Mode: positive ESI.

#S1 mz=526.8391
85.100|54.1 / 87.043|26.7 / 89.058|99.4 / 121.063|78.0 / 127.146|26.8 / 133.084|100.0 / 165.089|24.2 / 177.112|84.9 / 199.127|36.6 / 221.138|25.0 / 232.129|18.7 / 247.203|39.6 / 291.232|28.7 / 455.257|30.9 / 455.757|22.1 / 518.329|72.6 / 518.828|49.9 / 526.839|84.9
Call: Low-mass fragments fit 85.100 C6H13+. No formula scored well. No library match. tR 6.2 min.

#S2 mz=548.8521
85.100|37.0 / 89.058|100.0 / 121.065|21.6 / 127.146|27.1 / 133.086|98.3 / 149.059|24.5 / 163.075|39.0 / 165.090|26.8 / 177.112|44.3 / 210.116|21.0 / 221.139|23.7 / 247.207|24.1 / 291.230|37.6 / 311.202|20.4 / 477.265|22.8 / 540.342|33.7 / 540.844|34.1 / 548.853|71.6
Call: Low-mass fragments fit 133.086 C6H13O3+, 121.065 C8H9O+. Possible markers: 133.086 (polyethylene glycol unit). No formula scored well. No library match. tR 6.2 min.

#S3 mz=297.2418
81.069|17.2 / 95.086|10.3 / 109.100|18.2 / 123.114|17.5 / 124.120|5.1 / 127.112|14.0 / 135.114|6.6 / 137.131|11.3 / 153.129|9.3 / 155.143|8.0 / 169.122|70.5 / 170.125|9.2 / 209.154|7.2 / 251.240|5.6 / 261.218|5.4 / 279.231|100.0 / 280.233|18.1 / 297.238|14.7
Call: C18H33O3+; most likely C18H32O3 as [M+H]+. No structure assigned. A better scan would help confirm this. tR 6.2 min.
Peak assignments: 81.069 = C6H9+; 95.086 = C7H11+; 137.131 = C10H17+; 155.143 = C10H19O+; 169.122 = C10H17O2+; 279.231 = C18H31O2+ (loss of H2O); 297.238 = precursor

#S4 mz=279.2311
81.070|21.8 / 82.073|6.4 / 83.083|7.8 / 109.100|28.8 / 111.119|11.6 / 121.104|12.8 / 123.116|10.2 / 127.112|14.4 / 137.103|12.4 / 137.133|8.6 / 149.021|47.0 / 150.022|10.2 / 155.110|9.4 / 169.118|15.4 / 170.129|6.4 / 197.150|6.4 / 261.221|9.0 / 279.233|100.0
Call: Mass differences fit H2O to 261.221. Low-mass fragments fit 137.133 C10H17+, 127.112 C8H15O+, 123.116 C9H15+, 109.100 C8H13+, 81.070 C6H9+. No formula scored well. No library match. tR 6.2 min.

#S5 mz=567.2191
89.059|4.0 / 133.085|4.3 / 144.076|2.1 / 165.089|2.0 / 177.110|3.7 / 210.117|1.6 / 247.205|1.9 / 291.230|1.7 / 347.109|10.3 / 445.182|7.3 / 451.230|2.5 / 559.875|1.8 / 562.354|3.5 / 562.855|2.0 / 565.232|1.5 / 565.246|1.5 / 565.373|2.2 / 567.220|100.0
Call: Tentatively 10-Deacetylbaccatin III, CC(=O)OC12COC1CC(O)C1(C)C(=O)C(O)C3=C(C)C(O)CC(O)(C(OC(=O)c4ccccc4)C21)C3(C)C or a related isomer (C29H36O10, [M+Na]+). tR 6.2 min.
Peak assignments: 89.059 = C4H9O2+; 133.085 = C6H13O3+; 165.089 = C8H14NaO2+; 247.205 = C17H27O+; 567.220 = precursor
Possible structures for C29H36O10 [M+Na]+ (probability): 10-Deacetylbaccatin III, CC(=O)OC12COC1CC(O)C1(C)C(=O)C(O)C3=C(C)C(O)CC(O)(C(OC(=O)c4ccccc4)C21)C3(C)C, p=0.50; C=C(C)C12OC3(C)OC1C1C(O)C(C)(O)C(O)C4(O)C(O)C(C)=CC4C1(O3)C(C)C2OC(=O)c1ccccc1, p=0.05; not listed, p=0.45

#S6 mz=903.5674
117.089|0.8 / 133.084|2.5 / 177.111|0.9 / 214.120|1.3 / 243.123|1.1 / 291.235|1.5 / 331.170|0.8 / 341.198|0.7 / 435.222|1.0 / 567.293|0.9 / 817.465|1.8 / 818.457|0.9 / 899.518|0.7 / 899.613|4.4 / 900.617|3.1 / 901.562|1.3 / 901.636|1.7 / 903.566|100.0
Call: Tentative composition C45H84NaO16+. Another ion of the same compound would help confirm this. tR 6.3 min.

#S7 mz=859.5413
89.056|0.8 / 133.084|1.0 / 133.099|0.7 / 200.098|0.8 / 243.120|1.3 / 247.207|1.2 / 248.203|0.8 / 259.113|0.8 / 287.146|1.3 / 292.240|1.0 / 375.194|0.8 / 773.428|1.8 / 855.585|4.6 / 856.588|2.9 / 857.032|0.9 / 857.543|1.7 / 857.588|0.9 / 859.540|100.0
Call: Tentative composition C43H80NaO15+. A better scan would help confirm this. tR 6.3 min.

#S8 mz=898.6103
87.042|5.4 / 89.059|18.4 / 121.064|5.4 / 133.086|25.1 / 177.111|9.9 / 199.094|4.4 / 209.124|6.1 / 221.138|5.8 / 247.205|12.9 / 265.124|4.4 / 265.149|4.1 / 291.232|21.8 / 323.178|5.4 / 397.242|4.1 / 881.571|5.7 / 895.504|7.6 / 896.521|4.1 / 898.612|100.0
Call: Tentative composition C45H88NO16+. Class: Phenol ethers. tR 6.3 min.
Peak assignments: 89.059 = C4H9O2+; 121.064 = C8H9O+; 133.086 = C6H13O3+; 177.111 = C8H17O4+; 221.138 = C10H21O5+; 247.205 = C17H27O+; 291.232 = C19H31O2+; 323.178 = C25H23+; 397.242 = C18H37O9+; 898.612 = precursor

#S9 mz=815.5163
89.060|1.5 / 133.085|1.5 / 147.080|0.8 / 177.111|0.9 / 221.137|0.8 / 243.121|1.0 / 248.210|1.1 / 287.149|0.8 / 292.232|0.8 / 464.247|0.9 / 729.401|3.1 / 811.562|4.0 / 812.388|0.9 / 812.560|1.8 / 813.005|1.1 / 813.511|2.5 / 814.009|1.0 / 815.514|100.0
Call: Tentative composition C41H76NaO14+. Another ion of the same compound would help confirm this. tR 6.3 min.

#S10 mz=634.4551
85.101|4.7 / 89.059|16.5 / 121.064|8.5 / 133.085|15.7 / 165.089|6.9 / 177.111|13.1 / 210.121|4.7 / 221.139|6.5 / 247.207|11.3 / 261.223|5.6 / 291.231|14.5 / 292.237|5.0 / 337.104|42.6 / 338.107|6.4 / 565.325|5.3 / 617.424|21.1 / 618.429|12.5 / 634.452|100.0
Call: Tentative composition C33H64NO10+. A better scan would help confirm this. tR 6.3 min.
Peak assignments: 85.101 = C6H13+; 89.059 = C4H9O2+; 121.064 = C8H9O+; 133.085 = C6H13O3+; 165.089 = C10H13O2+; 177.111 = C8H17O4+; 221.139 = C13H19NO2+•; 291.231 = C19H31O2+; 617.424 = C33H61O10+ (loss of NH3); 634.452 = precursor

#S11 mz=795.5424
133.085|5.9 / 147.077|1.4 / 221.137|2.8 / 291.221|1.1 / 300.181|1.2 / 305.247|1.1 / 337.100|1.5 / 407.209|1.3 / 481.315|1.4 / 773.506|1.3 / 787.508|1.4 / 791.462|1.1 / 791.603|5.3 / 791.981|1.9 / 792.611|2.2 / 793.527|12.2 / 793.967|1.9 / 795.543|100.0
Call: Tentative composition C39H80NaO14+. Another ion of the same compound would help confirm this. tR 6.3 min.

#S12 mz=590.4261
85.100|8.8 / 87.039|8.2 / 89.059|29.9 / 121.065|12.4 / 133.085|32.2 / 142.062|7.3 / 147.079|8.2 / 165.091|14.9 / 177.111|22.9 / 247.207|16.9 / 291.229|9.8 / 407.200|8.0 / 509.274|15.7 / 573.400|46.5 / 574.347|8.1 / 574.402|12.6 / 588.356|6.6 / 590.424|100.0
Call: C31H60NO9+; most likely C31H56O9 as [M+NH4]+. No structure assigned. tR 6.4 min.
Peak assignments: 85.100 = C6H13+; 121.065 = C8H9O+; 165.091 = C10H13O2+; 291.229 = C19H31O2+; 573.400 = C31H57O9+ (loss of NH3); 590.424 = precursor
Possible structures for C31H56O9 [M+NH4]+ (probability): CCCCCCCCCc1ccc(OCCOCCOCCOCCOCCOCCOCCOCCO)cc1, p=0.19; CCCCCCC(C)(C)c1ccc(OCCOCCOCCOCCOCCOCCOCCOCCO)cc1, p=0.10; not listed, p=0.71

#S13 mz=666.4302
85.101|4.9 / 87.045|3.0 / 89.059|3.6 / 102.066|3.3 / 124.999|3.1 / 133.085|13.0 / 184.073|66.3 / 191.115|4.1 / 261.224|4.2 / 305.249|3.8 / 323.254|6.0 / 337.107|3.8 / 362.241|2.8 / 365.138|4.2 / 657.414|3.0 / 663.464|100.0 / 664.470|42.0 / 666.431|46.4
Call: Tentative composition C33H65NO10P+. A better scan would help confirm this. tR 6.4 min.

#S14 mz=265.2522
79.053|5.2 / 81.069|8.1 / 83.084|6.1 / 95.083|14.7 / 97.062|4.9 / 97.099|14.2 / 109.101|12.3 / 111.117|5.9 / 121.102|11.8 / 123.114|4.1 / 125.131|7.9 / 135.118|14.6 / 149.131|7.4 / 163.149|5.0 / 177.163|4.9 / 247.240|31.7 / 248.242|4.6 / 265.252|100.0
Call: The ion is C18H33O+. A better scan would help confirm this. tR 6.4 min.

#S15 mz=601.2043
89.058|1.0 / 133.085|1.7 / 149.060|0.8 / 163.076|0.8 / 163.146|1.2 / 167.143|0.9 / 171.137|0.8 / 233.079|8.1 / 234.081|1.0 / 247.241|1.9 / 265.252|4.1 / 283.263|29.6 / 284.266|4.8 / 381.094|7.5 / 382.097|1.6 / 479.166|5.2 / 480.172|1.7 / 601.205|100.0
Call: Tentative composition C32H34NaO10+. A better scan would help confirm this. tR 6.4 min.

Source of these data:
Organism or sample type: Homo sapiens
MS platform: maXis
Preparation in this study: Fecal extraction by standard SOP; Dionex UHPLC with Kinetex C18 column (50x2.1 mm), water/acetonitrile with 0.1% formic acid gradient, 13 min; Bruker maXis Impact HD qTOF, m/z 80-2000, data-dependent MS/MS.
This injection: material: feces
Project: Danone fermentation study
